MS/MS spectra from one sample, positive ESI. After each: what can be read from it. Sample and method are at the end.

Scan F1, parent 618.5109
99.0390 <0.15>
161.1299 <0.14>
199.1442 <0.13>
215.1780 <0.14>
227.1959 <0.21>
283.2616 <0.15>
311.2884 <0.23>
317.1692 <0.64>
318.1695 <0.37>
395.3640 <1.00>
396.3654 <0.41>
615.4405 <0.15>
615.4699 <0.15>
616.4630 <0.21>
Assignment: Tentative composition C38H68NO5+. A better scan would help confirm this. Eluted at 11.1 min.

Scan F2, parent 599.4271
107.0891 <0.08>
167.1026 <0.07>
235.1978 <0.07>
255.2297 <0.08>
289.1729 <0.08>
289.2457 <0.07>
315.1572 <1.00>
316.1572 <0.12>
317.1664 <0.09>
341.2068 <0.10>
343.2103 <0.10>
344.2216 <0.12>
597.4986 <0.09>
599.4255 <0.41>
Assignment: Likely formula C37H58O6 ([M+H]+, ion C37H59O6+). A better scan would help confirm this. (p = 0.71). Eluted at 11.3 min.
Fragment ions: 599.4255 C37H59O6+ precursor; 343.2103 C18H31O6+; 315.1572 C19H23O4+
Possible structures for C37H58O6 [M+H]+ (probability): Hericenone G, CCCCCCCCCCCCCCCCCC(=O)OCc1cc(OC)c2c(c1C=O)OC(C)(CC(=O)C=C(C)C)CC2, p=28%; Hericenone D, CCCCCCCCCCCCCCCCCC(=O)OCc1cc(OC)c(CC=C(C)CC(=O)C=C(C)C)c(O)c1C=O, p=23%; something else, p=49%

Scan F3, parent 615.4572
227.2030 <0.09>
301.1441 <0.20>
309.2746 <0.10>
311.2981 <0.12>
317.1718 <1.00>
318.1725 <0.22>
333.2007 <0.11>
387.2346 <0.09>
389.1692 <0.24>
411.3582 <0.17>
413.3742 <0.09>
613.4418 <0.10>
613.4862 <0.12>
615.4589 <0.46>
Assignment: Tentative composition C36H64NaO6+. A better scan would help confirm this. (p = 0.78). Eluted at 11.3 min.
Fragment ions: 615.4589 C36H64NaO6+ precursor; 413.3742 C27H50NaO+; 411.3582 C27H48NaO+; 317.1718 C17H26NaO4+; 309.2746 C18H38NaO2+

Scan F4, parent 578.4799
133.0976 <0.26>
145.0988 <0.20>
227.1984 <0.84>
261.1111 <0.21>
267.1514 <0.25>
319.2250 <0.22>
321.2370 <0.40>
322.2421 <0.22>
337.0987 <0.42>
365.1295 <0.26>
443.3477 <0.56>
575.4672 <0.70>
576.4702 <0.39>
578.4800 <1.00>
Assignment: Unassigned. Eluted at 11.3 min.

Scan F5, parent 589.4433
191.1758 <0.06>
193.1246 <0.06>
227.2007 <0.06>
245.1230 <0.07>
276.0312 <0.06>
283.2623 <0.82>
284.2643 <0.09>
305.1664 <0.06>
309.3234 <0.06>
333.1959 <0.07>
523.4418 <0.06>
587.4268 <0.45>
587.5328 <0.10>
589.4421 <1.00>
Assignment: Tentative composition C36H61O6+. A better scan would help confirm this. (p = 0.77). Eluted at 11.3 min.
Fragment ions: 589.4421 C36H61O6+ precursor; 283.2623 C18H35O2+; 227.2007 C14H27O2+

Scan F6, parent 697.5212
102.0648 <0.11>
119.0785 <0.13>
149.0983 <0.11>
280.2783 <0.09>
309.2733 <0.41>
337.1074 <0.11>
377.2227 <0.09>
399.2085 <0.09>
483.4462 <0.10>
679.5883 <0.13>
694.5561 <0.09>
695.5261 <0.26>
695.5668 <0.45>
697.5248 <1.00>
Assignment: Tentative composition C38H74NaO9+. This ion alone may not settle the call. Eluted at 11.4 min.

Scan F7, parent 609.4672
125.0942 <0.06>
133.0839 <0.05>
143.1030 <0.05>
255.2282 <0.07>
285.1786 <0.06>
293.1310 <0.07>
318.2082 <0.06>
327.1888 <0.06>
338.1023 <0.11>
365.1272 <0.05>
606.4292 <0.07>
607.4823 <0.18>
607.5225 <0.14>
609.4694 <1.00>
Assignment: Not annotated. Eluted at 11.6 min.

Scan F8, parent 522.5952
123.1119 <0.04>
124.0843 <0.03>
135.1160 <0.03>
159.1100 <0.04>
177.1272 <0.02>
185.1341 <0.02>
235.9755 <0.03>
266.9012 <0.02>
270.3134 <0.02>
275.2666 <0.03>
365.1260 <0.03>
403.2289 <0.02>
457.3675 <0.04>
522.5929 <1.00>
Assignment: Tentative composition C36H76N+. Eluted at 11.8 min.

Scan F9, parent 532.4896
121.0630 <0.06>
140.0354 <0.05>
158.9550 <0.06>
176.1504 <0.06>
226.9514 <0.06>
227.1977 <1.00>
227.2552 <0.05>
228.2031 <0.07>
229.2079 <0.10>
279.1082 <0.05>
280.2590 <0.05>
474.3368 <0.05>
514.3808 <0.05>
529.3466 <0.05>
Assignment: Ion formula C31H66NO5+; adduct and structure open. A better scan would help confirm this. Some main peaks are unassigned, so the spectrum may be mixed. Eluted at 12.1 min.

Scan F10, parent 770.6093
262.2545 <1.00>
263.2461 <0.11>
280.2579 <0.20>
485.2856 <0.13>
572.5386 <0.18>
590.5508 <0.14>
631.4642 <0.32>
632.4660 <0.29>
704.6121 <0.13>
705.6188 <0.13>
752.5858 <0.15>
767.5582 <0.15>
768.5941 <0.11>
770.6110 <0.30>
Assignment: Tentative composition C44H84NO9+. Eluted at 12.2 min.

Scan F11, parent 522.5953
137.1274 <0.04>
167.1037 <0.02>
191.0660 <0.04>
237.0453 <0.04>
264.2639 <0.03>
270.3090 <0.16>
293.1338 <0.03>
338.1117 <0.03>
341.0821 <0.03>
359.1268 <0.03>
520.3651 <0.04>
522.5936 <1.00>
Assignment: Tentative composition C36H76N+. Eluted at 12.4 min.

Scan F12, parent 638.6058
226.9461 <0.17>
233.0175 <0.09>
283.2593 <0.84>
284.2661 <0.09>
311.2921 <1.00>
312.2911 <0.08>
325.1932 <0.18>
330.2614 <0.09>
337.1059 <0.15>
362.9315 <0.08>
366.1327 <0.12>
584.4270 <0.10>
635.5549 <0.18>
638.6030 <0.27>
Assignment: Tentative composition C40H80NO4+. Eluted at 12.8 min.

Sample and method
Source: Homo sapiens
Acquired on: maXis
Study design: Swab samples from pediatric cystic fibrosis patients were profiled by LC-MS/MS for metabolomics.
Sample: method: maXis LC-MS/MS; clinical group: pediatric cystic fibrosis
Project: Pediatric CF samples
